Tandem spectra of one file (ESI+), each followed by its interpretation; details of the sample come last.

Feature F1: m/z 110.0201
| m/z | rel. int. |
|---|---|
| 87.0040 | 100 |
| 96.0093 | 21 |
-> Probably not a sample metabolite as such: magnesium adduct ion, MgC2H4N3O+. (p = 0.92). It comes off at 5.4 min.

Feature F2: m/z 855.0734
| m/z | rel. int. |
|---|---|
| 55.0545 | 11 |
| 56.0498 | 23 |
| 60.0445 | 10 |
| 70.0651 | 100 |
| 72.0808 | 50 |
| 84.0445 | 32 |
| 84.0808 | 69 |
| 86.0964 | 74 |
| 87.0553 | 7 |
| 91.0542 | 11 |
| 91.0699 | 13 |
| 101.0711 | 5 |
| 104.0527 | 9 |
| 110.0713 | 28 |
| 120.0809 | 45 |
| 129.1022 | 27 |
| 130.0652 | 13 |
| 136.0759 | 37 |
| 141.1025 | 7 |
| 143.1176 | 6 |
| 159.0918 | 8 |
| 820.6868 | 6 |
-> By mass alone: 159.0918 C10H11N2+, 143.1176 C7H15N2O+, 141.1025 C7H13N2O+, 136.0759 C8H10NO+, 130.0652 C9H8N+, 129.1022 C6H13N2O+, 120.0809 C8H10N+, 110.0713 C5H8N3+, 101.0711 C4H9N2O+, 91.0542 C7H7+, 87.0553 C3H7N2O+, 86.0964 C5H12N+, 84.0808 C5H10N+, 84.0445 C4H6NO+, 72.0808 C4H10N+, 70.0651 C4H8N+, 60.0445 C2H6NO+, 56.0498 C3H6N+, 55.0545 C4H7+. Often a marker: 136.0759 (tyrosine immonium), 120.0809 (phenylalanine immonium), 110.0713 (histidine immonium); isomers are possible. It comes off at 5.0 min.

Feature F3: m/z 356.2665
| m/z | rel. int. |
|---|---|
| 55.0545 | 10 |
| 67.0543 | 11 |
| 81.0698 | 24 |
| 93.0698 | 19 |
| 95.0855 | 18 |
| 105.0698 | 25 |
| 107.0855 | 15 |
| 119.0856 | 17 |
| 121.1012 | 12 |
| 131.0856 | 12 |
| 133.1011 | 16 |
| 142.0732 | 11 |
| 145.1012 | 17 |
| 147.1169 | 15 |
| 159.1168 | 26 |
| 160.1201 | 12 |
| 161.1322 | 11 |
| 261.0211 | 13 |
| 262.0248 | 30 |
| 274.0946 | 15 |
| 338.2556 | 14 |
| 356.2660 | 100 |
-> Composition C24H35O2+; not identified further. The selected precursor is its M+1 isotope peak. (p = 0.97). It comes off at 5.7 min.

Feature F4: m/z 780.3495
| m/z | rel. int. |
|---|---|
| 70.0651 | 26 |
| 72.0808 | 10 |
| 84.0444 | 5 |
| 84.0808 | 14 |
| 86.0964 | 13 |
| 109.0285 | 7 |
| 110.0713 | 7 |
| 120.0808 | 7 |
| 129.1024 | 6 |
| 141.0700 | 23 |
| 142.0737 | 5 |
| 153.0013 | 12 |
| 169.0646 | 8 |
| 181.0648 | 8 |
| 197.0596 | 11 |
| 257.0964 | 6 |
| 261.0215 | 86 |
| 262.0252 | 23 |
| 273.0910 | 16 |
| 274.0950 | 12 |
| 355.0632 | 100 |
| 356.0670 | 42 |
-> By mass alone: 141.0700 C11H9+, 129.1024 C6H13N2O+, 120.0808 C8H10N+, 110.0713 C5H8N3+, 109.0285 C6H5O2+, 86.0964 C5H12N+, 84.0808 C5H10N+, 84.0444 C4H6NO+, 72.0808 C4H10N+, 70.0651 C4H8N+. Often a marker: 70.0651 (proline immonium); isomers are possible. It comes off at 5.2 min.

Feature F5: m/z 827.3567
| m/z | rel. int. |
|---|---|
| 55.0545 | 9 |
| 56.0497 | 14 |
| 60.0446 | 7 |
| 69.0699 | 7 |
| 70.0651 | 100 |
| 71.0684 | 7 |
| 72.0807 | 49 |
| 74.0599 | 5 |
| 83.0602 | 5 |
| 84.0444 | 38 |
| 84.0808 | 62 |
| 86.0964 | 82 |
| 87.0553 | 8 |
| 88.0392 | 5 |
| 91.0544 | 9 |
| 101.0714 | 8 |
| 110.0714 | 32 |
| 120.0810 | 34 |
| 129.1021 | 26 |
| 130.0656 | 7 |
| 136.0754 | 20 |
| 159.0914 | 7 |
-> By mass alone: 159.0914 C10H11N2+, 136.0754 C8H10NO+, 130.0656 C9H8N+, 129.1021 C6H13N2O+, 120.0810 C8H10N+, 110.0714 C5H8N3+, 101.0714 C4H9N2O+, 91.0544 C7H7+, 88.0392 C3H6NO2+, 87.0553 C3H7N2O+, 86.0964 C5H12N+, 84.0808 C5H10N+, 84.0444 C4H6NO+, 83.0602 C4H7N2+, 74.0599 C3H8NO+, 72.0807 C4H10N+, 70.0651 C4H8N+, 69.0699 C5H9+, 60.0446 C2H6NO+, 56.0497 C3H6N+, 55.0545 C4H7+. Often a marker: 136.0754 (tyrosine immonium), 120.0810 (phenylalanine immonium), 110.0714 (histidine immonium); isomers are possible. It comes off at 5.0 min.

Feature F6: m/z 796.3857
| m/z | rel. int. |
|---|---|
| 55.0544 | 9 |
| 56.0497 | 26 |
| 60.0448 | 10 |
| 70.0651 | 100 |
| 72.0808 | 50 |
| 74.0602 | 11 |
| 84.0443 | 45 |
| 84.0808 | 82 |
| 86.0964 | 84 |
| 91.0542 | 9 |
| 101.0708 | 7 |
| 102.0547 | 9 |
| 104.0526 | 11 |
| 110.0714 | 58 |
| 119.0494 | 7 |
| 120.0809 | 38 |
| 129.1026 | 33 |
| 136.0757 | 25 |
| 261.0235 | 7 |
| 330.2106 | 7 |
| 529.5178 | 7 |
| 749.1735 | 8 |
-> By mass alone: 136.0757 C8H10NO+, 129.1026 C6H13N2O+, 120.0809 C8H10N+, 110.0714 C5H8N3+, 102.0547 C4H8NO2+, 101.0708 C4H9N2O+, 91.0542 C7H7+, 86.0964 C5H12N+, 84.0808 C5H10N+, 84.0443 C4H6NO+, 74.0602 C3H8NO+, 72.0808 C4H10N+, 70.0651 C4H8N+, 60.0448 C2H6NO+, 56.0497 C3H6N+, 55.0544 C4H7+. Often a marker: 136.0757 (tyrosine immonium), 120.0809 (phenylalanine immonium), 110.0714 (histidine immonium); isomers are possible. It comes off at 4.9 min.

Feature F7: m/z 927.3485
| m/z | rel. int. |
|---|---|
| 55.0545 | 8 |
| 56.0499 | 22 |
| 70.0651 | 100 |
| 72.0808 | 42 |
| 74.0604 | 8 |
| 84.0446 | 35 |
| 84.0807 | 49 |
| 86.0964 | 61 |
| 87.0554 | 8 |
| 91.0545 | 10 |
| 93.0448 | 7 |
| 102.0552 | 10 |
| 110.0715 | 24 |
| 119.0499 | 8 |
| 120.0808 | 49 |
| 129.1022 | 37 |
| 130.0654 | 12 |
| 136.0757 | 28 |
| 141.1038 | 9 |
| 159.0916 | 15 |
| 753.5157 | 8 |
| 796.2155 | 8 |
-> By mass alone: 159.0916 C10H11N2+, 136.0757 C8H10NO+, 130.0654 C9H8N+, 129.1022 C6H13N2O+, 120.0808 C8H10N+, 110.0715 C5H8N3+, 102.0552 C4H8NO2+, 93.0448 C5H5N2+, 91.0545 C7H7+, 87.0554 C3H7N2O+, 86.0964 C5H12N+, 84.0807 C5H10N+, 84.0446 C4H6NO+, 74.0604 C3H8NO+, 72.0808 C4H10N+, 70.0651 C4H8N+, 56.0499 C3H6N+, 55.0545 C4H7+. Often a marker: 136.0757 (tyrosine immonium), 120.0808 (phenylalanine immonium), 110.0715 (histidine immonium); isomers are possible. It comes off at 5.0 min.

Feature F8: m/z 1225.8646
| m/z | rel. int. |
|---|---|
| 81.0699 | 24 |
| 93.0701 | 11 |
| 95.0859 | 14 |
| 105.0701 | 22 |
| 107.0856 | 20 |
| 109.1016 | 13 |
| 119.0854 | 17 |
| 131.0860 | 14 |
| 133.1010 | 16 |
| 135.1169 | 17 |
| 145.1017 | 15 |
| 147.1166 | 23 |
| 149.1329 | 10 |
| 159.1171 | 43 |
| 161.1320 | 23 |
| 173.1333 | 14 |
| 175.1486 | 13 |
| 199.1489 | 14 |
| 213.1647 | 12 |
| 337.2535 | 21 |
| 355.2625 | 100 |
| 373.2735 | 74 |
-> By mass alone: 161.1320 C12H17+, 159.1171 C12H15+, 149.1329 C11H17+, 147.1166 C11H15+, 145.1017 C11H13+, 135.1169 C10H15+, 133.1010 C10H13+, 131.0860 C10H11+, 119.0854 C9H11+, 109.1016 C8H13+, 107.0856 C8H11+, 105.0701 C8H9+, 95.0859 C7H11+, 93.0701 C7H9+, 81.0699 C6H9+. It comes off at 5.7 min.

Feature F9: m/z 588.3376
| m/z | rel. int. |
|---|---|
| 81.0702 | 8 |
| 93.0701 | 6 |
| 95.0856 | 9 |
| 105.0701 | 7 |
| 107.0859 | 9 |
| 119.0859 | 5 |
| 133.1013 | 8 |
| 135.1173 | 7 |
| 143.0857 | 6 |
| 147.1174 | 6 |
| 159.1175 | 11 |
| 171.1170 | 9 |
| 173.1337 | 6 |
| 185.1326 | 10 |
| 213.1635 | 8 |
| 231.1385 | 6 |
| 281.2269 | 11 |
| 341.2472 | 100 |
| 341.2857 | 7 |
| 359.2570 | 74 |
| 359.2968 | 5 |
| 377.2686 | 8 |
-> Likely formula C29H46O11 ([M+NH4]+, ion C29H50NO11+). (p = 0.96). It comes off at 5.4 min.
Peaks:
- 81.0702: C6H9+
- 93.0701: C7H9+
- 95.0856: C7H11+
- 105.0701: C8H9+
- 107.0859: C8H11+
- 119.0859: C9H11+
- 133.1013: C10H13+
- 135.1173: C10H15+
- 143.0857: C11H11+
- 147.1174: C11H15+
- 159.1175: C12H15+
- 171.1170: C13H15+
- 185.1326: C14H17+
- 213.1635: C16H21+
- 231.1385: C15H19O2+
- 281.2269: C21H29+
- 359.2570: C23H35O3+
- 377.2686: C23H37O4+

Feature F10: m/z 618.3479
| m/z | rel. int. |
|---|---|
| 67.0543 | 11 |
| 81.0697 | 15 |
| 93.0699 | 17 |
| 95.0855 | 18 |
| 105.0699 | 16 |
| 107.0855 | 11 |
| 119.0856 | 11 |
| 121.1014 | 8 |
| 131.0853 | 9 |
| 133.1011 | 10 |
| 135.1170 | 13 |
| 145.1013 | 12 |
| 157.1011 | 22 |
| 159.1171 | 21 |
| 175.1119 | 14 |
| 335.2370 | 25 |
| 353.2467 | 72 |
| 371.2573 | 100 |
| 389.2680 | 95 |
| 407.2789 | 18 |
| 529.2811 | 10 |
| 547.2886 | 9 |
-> Likely formula C30H48O12 ([M+NH4]+, ion C30H52NO12+). (p = 0.97). It comes off at 5.0 min.
Peaks:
- 67.0543: C5H7+
- 81.0697: C6H9+
- 93.0699: C7H9+
- 95.0855: C7H11+
- 105.0699: C8H9+
- 107.0855: C8H11+
- 119.0856: C9H11+
- 121.1014: C9H13+
- 131.0853: C10H11+
- 133.1011: C10H13+
- 135.1170: C10H15+
- 145.1013: C11H13+
- 157.1011: C12H13+
- 159.1171: C12H15+
- 175.1119: C12H15O+
- 335.2370: C24H31O+
- 389.2680: C24H37O4+
- 407.2789: C24H39O5+
- 529.2811: C30H41O8+
- 547.2886: C30H43O9+

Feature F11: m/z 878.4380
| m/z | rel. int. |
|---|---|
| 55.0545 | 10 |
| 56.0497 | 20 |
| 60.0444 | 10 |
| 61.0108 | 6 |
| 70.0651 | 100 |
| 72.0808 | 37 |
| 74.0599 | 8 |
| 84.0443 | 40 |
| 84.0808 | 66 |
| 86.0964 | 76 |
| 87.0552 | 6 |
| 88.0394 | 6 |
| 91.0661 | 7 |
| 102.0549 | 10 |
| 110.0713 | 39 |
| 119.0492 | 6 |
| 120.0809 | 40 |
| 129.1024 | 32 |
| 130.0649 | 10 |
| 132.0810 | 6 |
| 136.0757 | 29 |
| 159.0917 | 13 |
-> By mass alone: 159.0917 C10H11N2+, 136.0757 C8H10NO+, 132.0810 C9H10N+, 130.0649 C9H8N+, 129.1024 C6H13N2O+, 120.0809 C8H10N+, 110.0713 C5H8N3+, 102.0549 C4H8NO2+, 88.0394 C3H6NO2+, 87.0552 C3H7N2O+, 86.0964 C5H12N+, 84.0808 C5H10N+, 84.0443 C4H6NO+, 74.0599 C3H8NO+, 72.0808 C4H10N+, 70.0651 C4H8N+, 60.0444 C2H6NO+, 56.0497 C3H6N+, 55.0545 C4H7+. Often a marker: 136.0757 (tyrosine immonium), 120.0809 (phenylalanine immonium), 110.0713 (histidine immonium); isomers are possible. It comes off at 4.9 min.

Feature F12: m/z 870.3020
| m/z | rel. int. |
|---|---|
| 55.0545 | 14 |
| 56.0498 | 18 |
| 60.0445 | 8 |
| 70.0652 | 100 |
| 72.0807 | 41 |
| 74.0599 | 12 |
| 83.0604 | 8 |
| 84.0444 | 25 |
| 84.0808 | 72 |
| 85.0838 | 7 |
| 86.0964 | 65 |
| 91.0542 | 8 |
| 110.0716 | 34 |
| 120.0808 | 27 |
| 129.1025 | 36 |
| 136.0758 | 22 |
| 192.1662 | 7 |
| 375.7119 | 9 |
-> By mass alone: 136.0758 C8H10NO+, 129.1025 C6H13N2O+, 120.0808 C8H10N+, 110.0716 C5H8N3+, 91.0542 C7H7+, 86.0964 C5H12N+, 84.0808 C5H10N+, 84.0444 C4H6NO+, 83.0604 C4H7N2+, 74.0599 C3H8NO+, 72.0807 C4H10N+, 70.0652 C4H8N+, 60.0445 C2H6NO+, 56.0498 C3H6N+, 55.0545 C4H7+. Often a marker: 136.0758 (tyrosine immonium), 120.0808 (phenylalanine immonium), 110.0716 (histidine immonium); isomers are possible. It comes off at 4.9 min.

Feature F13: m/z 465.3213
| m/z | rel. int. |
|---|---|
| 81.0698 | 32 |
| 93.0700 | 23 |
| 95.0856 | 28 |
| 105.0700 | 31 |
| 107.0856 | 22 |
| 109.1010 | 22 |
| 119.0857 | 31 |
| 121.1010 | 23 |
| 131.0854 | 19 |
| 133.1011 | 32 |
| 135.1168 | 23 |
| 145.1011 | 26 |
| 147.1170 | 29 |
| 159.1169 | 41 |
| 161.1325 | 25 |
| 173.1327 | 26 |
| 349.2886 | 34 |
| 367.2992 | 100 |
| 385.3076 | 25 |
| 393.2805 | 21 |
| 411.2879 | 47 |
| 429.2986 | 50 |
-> Likely formula C27H44O6 ([M+H]+, ion C27H45O6+). (p = 0.75). It comes off at 6.0 min.
Peaks:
- 81.0698: C6H9+
- 93.0700: C7H9+
- 95.0856: C7H11+
- 105.0700: C8H9+
- 107.0856: C8H11+
- 109.1010: C8H13+
- 119.0857: C9H11+
- 121.1010: C9H13+
- 131.0854: C10H11+
- 133.1011: C10H13+
- 135.1168: C10H15+
- 145.1011: C11H13+
- 147.1170: C11H15+
- 159.1169: C12H15+
- 161.1325: C12H17+
- 173.1327: C13H17+
- 349.2886: C26H37+
- 367.2992: C26H39O+

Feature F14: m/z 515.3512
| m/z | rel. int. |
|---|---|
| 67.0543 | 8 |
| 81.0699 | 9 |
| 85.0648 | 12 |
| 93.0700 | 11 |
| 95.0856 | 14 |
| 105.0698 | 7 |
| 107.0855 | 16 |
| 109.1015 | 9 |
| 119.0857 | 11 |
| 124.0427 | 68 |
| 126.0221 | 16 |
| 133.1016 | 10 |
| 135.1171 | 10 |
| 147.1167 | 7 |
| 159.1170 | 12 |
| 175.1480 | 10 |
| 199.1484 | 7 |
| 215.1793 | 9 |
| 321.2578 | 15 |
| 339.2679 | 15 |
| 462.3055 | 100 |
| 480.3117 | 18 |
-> Likely formula C27H47NO5S ([M+NH4]+, ion C27H51N2O5S+). (p = 0.95). It comes off at 6.3 min.
Peaks:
- 67.0543: C5H7+
- 81.0699: C6H9+
- 85.0648: C5H9O+
- 93.0700: C7H9+
- 95.0856: C7H11+
- 105.0698: C8H9+
- 107.0855: C8H11+
- 109.1015: C8H13+
- 119.0857: C9H11+
- 124.0427: C3H10NO2S+
- 126.0221: C2H8NO3S+
- 133.1016: C10H13+
- 135.1171: C10H15+
- 147.1167: C11H15+
- 159.1170: C12H15+
- 175.1480: C13H19+
- 199.1484: C15H19+
- 215.1793: C16H23+
- 339.2679: C24H35O+
Possible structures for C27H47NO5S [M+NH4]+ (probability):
- 0.47 CC(CCC(=O)NCCS(C)(=O)=O)C1CCC2C3C(O)CC4CC(O)CCC4(C)C3CCC12C
- 0.06 CC(CCC(=O)NCCS(C)(=O)=O)C1CCC2C3CCC4CC(O)CCC4(C)C3CC(O)C12C
- 0.47 not listed

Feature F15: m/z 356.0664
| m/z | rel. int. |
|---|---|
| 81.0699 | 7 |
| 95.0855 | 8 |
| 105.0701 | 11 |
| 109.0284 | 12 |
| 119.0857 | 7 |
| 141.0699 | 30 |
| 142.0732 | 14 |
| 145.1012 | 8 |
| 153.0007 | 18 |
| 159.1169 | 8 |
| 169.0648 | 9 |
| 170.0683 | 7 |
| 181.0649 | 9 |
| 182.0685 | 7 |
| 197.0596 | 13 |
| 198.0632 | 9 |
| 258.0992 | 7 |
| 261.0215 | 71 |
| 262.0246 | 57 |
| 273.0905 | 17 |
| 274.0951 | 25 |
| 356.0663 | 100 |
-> By mass alone: 145.1012 C11H13+, 141.0699 C11H9+, 119.0857 C9H11+, 109.0284 C6H5O2+, 105.0701 C8H9+, 95.0855 C7H11+, 81.0699 C6H9+. It comes off at 5.6 min.

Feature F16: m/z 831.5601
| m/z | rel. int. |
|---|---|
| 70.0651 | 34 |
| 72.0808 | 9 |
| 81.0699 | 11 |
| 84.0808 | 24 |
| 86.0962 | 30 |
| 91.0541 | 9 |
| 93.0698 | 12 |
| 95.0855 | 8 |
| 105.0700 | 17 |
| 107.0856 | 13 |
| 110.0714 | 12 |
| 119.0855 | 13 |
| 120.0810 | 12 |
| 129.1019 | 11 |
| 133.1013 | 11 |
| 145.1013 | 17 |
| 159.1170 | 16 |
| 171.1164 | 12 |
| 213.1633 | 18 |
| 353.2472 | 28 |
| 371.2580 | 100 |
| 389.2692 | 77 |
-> By mass alone: 171.1164 C13H15+, 159.1170 C12H15+, 145.1013 C11H13+, 133.1013 C10H13+, 129.1019 C6H13N2O+, 120.0810 C8H10N+, 119.0855 C9H11+, 110.0714 C5H8N3+, 107.0856 C8H11+, 105.0700 C8H9+, 95.0855 C7H11+, 93.0698 C7H9+, 91.0541 C7H7+, 86.0962 C5H12N+, 84.0808 C5H10N+, 81.0699 C6H9+, 72.0808 C4H10N+, 70.0651 C4H8N+. Often a marker: 86.0962 (leucine or isoleucine immonium), 84.0808 (lysine or pipecolate immonium), 70.0651 (proline immonium); isomers are possible. It comes off at 5.5 min.

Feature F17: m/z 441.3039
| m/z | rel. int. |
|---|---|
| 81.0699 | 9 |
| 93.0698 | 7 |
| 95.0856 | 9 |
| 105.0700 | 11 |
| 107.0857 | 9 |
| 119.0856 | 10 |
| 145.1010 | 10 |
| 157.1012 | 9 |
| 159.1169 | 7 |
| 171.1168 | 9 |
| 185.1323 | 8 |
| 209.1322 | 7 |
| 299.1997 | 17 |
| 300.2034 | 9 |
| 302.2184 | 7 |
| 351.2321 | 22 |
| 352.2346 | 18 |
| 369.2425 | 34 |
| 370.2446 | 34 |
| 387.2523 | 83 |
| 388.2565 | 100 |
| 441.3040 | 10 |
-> Likely formula C24H38O6 ([M+NH4]+, ion C24H42NO6+). The selected precursor is its M+1 isotope peak. (p = 0.87). It comes off at 5.2 min.

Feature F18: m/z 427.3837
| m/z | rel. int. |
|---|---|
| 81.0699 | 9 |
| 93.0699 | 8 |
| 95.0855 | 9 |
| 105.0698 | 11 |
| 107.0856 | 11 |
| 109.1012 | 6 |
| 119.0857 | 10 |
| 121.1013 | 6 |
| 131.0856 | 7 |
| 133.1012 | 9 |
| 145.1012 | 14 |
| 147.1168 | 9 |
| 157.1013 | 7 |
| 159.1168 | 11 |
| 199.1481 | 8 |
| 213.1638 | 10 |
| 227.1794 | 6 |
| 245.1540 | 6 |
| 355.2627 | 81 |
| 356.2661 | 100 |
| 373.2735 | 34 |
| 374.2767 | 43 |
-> By mass alone: 159.1168 C12H15+, 157.1013 C12H13+, 147.1168 C11H15+, 145.1012 C11H13+, 133.1012 C10H13+, 131.0856 C10H11+, 121.1013 C9H13+, 119.0857 C9H11+, 109.1012 C8H13+, 107.0856 C8H11+, 105.0698 C8H9+, 95.0855 C7H11+, 93.0699 C7H9+, 81.0699 C6H9+. It comes off at 6.2 min.

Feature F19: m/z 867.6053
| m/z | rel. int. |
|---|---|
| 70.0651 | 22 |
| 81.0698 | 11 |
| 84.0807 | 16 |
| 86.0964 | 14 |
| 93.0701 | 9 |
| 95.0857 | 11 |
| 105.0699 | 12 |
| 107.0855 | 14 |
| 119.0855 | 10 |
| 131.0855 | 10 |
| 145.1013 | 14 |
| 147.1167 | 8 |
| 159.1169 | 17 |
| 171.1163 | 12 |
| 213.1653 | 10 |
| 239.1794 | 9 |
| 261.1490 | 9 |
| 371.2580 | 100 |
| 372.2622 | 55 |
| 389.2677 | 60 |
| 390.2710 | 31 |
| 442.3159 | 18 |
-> By mass alone: 159.1169 C12H15+, 147.1167 C11H15+, 145.1013 C11H13+, 131.0855 C10H11+, 119.0855 C9H11+, 107.0855 C8H11+, 105.0699 C8H9+, 95.0857 C7H11+, 93.0701 C7H9+, 86.0964 C5H12N+, 84.0807 C5H10N+, 81.0698 C6H9+, 70.0651 C4H8N+. Often a marker: 84.0807 (lysine or pipecolate immonium), 70.0651 (proline immonium); isomers are possible. It comes off at 5.5 min.

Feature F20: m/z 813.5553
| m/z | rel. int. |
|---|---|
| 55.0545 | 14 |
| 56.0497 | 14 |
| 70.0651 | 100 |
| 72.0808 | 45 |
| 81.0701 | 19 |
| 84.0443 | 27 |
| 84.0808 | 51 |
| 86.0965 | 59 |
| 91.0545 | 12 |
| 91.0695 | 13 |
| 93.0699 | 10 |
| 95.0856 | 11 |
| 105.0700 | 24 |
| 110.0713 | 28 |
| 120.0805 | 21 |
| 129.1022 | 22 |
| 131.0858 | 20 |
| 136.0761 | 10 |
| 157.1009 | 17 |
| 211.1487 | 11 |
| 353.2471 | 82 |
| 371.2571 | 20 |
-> By mass alone: 157.1009 C12H13+, 136.0761 C8H10NO+, 131.0858 C10H11+, 129.1022 C6H13N2O+, 120.0805 C8H10N+, 110.0713 C5H8N3+, 105.0700 C8H9+, 95.0856 C7H11+, 93.0699 C7H9+, 91.0545 C7H7+, 86.0965 C5H12N+, 84.0808 C5H10N+, 84.0443 C4H6NO+, 81.0701 C6H9+, 72.0808 C4H10N+, 70.0651 C4H8N+, 56.0497 C3H6N+, 55.0545 C4H7+. Often a marker: 120.0805 (phenylalanine immonium), 110.0713 (histidine immonium), 86.0965 (leucine or isoleucine immonium); isomers are possible. It comes off at 5.1 min.

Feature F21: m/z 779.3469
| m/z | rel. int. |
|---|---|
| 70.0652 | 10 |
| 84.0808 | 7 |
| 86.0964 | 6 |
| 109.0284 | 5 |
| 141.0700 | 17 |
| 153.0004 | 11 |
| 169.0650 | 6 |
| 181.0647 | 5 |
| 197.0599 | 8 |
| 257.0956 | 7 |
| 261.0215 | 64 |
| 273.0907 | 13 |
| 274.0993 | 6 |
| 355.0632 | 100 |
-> By mass alone: 141.0700 C11H9+, 86.0964 C5H12N+, 84.0808 C5H10N+, 70.0652 C4H8N+. It comes off at 5.1 min.

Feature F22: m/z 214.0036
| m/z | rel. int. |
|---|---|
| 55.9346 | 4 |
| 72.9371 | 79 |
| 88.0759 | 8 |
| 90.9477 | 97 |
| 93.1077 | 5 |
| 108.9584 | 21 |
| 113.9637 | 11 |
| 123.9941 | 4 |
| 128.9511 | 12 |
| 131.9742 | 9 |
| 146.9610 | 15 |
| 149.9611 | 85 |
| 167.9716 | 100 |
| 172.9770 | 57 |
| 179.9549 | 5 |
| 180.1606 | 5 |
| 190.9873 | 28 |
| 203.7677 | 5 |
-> Reads as inorganic or metal-containing ion. (p = 0.80). It comes off at 5.3 min.

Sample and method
Source: Mus musculus
Acquired on: Q Exactive
Extract: 70% methanol
Material: gallbladder
Project: BAAT knockout mouse metabolome
